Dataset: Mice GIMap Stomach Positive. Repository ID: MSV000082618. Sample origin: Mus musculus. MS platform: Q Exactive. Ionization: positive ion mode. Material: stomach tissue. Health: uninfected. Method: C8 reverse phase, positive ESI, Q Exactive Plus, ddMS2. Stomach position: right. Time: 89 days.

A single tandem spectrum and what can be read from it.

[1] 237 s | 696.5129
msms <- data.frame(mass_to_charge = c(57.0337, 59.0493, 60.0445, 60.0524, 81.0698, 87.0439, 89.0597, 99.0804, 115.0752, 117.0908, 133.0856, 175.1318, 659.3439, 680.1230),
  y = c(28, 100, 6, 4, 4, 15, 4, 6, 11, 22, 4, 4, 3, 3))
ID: Small ions: 117.0908 C6H13O2+, 115.0752 C6H11O2+, 99.0804 C6H11O+, 87.0439 C4H7O2+, 60.0445 C2H6NO+, 59.0493 C3H7O+, 57.0337 C3H5O+. Candidate ion formulas, none certain: C38H70N3O8+, score 0.24.
